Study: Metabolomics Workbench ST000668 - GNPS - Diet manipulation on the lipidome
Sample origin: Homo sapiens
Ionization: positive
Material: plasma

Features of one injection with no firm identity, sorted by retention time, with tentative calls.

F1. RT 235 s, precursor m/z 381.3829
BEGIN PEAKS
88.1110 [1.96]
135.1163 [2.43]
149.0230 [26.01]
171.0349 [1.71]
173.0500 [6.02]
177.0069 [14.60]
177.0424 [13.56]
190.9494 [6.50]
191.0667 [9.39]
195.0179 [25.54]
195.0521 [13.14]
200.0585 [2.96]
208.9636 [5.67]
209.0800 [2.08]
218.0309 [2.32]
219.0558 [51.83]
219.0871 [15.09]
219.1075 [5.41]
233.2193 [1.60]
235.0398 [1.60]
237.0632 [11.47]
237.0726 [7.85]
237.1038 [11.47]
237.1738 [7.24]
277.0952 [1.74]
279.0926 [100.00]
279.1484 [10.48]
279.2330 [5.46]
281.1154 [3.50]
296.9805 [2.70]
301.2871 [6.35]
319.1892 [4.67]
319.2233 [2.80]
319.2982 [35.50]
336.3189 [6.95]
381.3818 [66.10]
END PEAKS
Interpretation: The ion is C24H49N2O+. This scan alone may not settle the call. Much of the strong signal is not assigned to this ion.

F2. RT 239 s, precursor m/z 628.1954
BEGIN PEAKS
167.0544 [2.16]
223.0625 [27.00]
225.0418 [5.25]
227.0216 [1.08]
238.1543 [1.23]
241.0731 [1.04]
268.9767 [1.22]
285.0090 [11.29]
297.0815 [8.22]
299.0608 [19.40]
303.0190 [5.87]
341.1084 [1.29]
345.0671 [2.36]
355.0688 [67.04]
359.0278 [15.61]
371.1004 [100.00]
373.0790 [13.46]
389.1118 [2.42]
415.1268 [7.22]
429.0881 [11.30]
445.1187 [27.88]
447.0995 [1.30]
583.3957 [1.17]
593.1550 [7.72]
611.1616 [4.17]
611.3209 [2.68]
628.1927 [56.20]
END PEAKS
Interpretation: Reads as siloxane background ion. Confidence 0.95.

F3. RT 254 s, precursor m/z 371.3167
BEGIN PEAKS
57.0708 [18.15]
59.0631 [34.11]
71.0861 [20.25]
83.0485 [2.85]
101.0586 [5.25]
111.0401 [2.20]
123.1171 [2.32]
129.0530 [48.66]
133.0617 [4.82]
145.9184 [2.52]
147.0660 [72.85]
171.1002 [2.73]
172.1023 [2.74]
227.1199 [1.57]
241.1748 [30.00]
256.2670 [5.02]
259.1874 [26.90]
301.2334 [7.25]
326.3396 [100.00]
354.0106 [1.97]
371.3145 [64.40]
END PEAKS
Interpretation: Tentative composition C22H43O4+. This scan alone may not settle the call. Much of the strong signal is not assigned to this ion.

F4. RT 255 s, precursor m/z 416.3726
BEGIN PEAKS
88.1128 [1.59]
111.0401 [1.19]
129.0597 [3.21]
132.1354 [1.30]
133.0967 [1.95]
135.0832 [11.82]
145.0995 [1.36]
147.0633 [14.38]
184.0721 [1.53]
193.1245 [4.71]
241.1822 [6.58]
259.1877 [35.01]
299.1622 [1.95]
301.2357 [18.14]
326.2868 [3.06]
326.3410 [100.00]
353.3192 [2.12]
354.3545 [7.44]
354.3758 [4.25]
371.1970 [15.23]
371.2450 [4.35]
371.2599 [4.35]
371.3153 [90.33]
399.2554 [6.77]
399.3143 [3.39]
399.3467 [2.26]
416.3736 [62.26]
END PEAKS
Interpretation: Tentative composition C24H50NO4+. This scan alone may not settle the call. Confidence 0.69.
Fragment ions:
- 301.2357 C17H33O4+
- 326.3410 C21H44NO+ (loss of C3H6O3)
- 371.3153 C22H43O4+ (loss of C2H7N)
- 416.3736 C24H50NO4+ precursor

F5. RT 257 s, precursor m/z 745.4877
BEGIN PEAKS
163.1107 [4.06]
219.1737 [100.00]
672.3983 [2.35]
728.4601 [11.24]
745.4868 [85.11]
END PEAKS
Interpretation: [M+NH4]+ of C44H61N3O6; best candidate, uncertain: CC(C)(C)c1cc(Cn2c(=O)n(Cc3cc(C(C)(C)C)c(O)c(C(C)(C)C)c3)c(=O)n(Cc3cc(C(C)(C)C)c(O)c(C(C)(C)C)c3)c2=O)ccc1O. Class: Benzene and substituted derivatives. Confidence 0.67.
Possible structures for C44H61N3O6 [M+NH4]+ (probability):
- 67% CC(C)(C)c1cc(Cn2c(=O)n(Cc3cc(C(C)(C)C)c(O)c(C(C)(C)C)c3)c(=O)n(Cc3cc(C(C)(C)C)c(O)c(C(C)(C)C)c3)c2=O)ccc1O
- 33% not listed
Fragment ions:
- 163.1107 C11H15O+
- 219.1737 C15H23O+
- 728.4601 C44H62N3O6+ (loss of NH3)
- 745.4868 C44H65N4O6+ precursor

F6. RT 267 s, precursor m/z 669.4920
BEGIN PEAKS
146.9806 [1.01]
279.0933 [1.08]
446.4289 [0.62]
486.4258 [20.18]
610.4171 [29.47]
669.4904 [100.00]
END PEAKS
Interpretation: Likely formula C35H71N2O6P ([M+Na]+, ion C35H71N2NaO6P+). Class: Sphingolipids. Confidence 0.84.
Fragment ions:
- 486.4258 C30H57NNaO2+
- 610.4171 C32H62NNaO6P+ (loss of C3H9N)
- 669.4904 C35H71N2NaO6P+ precursor

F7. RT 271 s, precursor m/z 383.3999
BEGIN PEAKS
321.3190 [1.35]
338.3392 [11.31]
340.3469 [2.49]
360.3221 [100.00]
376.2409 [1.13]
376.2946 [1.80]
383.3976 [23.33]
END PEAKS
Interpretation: Tentative composition C24H51N2O+. This scan alone may not settle the call. Much of the strong signal is not assigned to this ion.

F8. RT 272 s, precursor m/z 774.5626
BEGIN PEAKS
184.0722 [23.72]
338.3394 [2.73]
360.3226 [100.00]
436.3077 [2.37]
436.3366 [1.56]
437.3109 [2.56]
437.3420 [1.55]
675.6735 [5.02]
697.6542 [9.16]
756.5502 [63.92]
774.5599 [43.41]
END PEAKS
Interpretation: Tentatively the lipid PC 34:2;O (C42H80NO9P, [M+H]+). This scan alone may not settle the call. Confidence 0.69.
Fragment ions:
- 184.0722 C5H15NO4P+
- 756.5502 C42H79NO8P+ (loss of H2O)
- 774.5599 C42H81NO9P+ precursor
